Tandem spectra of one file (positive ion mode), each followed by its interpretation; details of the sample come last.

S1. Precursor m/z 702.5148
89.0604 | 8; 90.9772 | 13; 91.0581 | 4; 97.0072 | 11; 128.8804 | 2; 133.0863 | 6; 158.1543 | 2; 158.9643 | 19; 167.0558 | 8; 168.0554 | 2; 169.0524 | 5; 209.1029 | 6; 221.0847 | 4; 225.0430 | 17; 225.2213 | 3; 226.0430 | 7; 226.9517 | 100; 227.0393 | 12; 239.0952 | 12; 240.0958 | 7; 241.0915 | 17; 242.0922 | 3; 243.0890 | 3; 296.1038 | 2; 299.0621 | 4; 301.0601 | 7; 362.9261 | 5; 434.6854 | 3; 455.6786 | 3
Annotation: Fragments with one fitting formula: 133.0863 C6H13O3+, 89.0604 C4H9O2+. The spectrum may be mixed. RT = 13.8 min Collision energy 27.5.

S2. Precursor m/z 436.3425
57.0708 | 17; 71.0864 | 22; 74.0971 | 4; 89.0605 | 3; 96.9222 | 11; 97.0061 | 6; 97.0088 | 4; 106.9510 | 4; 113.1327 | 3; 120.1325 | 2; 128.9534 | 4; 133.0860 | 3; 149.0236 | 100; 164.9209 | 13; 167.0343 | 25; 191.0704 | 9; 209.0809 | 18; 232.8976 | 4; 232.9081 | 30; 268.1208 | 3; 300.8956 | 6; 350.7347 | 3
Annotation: [M+NH4]+ of C26H42O4; a weak lead is Diisononyl phthalate, CC(C)CCCCCCOC(=O)c1ccccc1C(=O)OCCCCCCC(C)C or something close to it. RT = 13.8 min Collision energy 27.5.
Candidates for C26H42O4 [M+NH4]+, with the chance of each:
Diisononyl phthalate, CC(C)CCCCCCOC(=O)c1ccccc1C(=O)OCCCCCCC(C)C: 0.27
3-O-pentadecyl 1-O-propyl benzene-1,3-dicarboxylate, CCCCCCCCCCCCCCCOC(=O)c1cccc(C(=O)OCCC)c1: 0.03
Dinonyl phthalate, CCCCCCCCCOC(=O)c1ccccc1C(=O)OCCCCCCCCC: 0.03
Octyl decyl phthalate, CCCCCCCCCCOC(=O)c1ccccc1C(=O)OCCCCCCCC: 0.03
something else: 0.64
Peaks:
m/z 57.0708 C4H9+
m/z 71.0864 C5H11+
m/z 149.0236 C8H5O3+
m/z 167.0343 C8H7O4+
m/z 191.0704 C11H11O3+
m/z 209.0809 C11H13O4+

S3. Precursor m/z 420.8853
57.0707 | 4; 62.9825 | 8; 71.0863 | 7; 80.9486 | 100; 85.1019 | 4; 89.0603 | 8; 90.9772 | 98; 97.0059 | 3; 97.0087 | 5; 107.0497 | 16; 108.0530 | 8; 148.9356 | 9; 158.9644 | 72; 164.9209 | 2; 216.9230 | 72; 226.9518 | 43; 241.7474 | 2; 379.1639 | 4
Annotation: Reads as inorganic or metal-containing ion. RT = 13.8 min Collision energy 27.5.

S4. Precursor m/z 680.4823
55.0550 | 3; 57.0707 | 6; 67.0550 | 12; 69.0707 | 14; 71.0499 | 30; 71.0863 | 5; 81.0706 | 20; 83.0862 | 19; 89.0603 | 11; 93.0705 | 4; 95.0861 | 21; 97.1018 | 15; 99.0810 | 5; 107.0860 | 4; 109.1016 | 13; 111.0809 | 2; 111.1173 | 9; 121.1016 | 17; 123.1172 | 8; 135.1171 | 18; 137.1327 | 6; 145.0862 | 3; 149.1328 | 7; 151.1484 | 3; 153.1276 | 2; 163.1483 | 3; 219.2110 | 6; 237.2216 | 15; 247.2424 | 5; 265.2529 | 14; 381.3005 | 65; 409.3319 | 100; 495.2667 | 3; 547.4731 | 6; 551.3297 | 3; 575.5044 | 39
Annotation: Composition C42H67NO4P+; not identified further. Another ion of the same compound would help confirm this. The spectrum may be mixed. RT = 13.8 min Collision energy 27.5.

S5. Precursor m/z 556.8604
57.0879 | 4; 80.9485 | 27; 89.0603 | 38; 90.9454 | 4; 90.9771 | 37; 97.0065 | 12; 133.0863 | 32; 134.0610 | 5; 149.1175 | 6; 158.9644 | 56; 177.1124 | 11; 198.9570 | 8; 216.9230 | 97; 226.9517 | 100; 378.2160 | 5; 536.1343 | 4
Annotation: Reads as inorganic or metal-containing ion. RT = 13.8 min Collision energy 27.5.

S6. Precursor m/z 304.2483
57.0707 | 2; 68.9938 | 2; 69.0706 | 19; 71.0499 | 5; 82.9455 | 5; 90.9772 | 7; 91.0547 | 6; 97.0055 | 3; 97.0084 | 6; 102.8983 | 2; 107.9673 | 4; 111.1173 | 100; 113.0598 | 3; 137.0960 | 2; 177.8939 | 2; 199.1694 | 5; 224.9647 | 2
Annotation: [M+NH4]+ of C16H30O4, probably 2,2,4-Trimethyl-1,3-pentadienol diisobutyrate, CC(C)C(=O)OCC(C)(C)C(OC(=O)C(C)C)C(C)C. Likely class: Carboxylic acids and derivatives. RT = 13.8 min Collision energy 27.5.
Candidates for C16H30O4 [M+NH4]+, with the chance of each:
2,2,4-Trimethyl-1,3-pentadienol diisobutyrate, CC(C)C(=O)OCC(C)(C)C(OC(=O)C(C)C)C(C)C: 0.86
(3-butanoyloxy-2,2,4-trimethylpentyl) butanoate, CCCC(=O)OCC(C)(C)C(OC(=O)CCC)C(C)C: 0.04
something else: 0.10
Peaks:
m/z 69.0706 C5H9+
m/z 71.0499 C4H7O+ from *C(=O)C(C)C
m/z 91.0547 C7H7+
m/z 111.1173 C8H15+
m/z 199.1694 C12H23O2+

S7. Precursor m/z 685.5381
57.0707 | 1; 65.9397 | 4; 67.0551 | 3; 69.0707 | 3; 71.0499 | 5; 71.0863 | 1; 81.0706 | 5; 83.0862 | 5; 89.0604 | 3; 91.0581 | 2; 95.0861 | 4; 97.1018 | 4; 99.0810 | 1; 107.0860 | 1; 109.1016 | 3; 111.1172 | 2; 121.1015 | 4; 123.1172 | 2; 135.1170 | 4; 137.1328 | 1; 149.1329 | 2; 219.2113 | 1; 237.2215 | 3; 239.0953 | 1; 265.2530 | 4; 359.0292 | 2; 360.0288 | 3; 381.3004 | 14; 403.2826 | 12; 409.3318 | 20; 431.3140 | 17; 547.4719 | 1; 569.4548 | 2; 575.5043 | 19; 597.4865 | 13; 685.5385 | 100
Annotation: Best ion formula, uncertain: C41H74NaO6+. RT = 13.8 min Collision energy 27.5.
Peaks:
m/z 57.0707 C4H9+
m/z 67.0551 C5H7+
m/z 69.0707 C5H9+
m/z 71.0499 C4H7O+
m/z 71.0863 C5H11+
m/z 81.0706 C6H9+
m/z 83.0862 C6H11+
m/z 95.0861 C7H11+
m/z 97.1018 C7H13+
m/z 99.0810 C6H11O+
m/z 107.0860 C8H11+
m/z 109.1016 C8H13+
m/z 111.1172 C8H15+
m/z 121.1015 C9H13+
m/z 123.1172 C9H15+
m/z 135.1170 C10H15+
m/z 137.1328 C10H17+
m/z 149.1329 C11H17+
m/z 219.2113 C16H27+
m/z 237.2215 C16H29O+
m/z 265.2530 C18H33O+
m/z 403.2826 C23H40NaO4+
m/z 431.3140 C25H44NaO4+
m/z 547.4719 C33H64NaO4+
m/z 569.4548 C35H62NaO4+
m/z 597.4865 C37H66NaO4+ (C4H8O2 lost)
m/z 685.5385 C41H74NaO6+ (precursor)

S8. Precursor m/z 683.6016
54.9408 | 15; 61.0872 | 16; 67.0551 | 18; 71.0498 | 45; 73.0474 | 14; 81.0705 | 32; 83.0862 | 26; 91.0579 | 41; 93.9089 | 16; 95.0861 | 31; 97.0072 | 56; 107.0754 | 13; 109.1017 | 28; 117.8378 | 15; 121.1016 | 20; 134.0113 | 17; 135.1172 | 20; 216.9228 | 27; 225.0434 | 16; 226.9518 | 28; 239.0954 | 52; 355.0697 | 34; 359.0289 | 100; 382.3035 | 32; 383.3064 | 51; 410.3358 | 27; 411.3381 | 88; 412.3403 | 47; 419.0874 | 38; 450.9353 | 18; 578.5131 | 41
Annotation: Reads as siloxane background ion. A better scan would help confirm this. RT = 13.8 min Collision energy 27.5.

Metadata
Sample origin: Homo sapiens
MS platform: Thermo Q Exactive Orbitrap
Sample metadata: treatment: adipogenic differentiation cocktail; method: hexane phase; reversed phase C18; positive mode; extract: hexane phase; time: day 19; material: Adipocyte spheroids; strain: TERT-hWA
Study: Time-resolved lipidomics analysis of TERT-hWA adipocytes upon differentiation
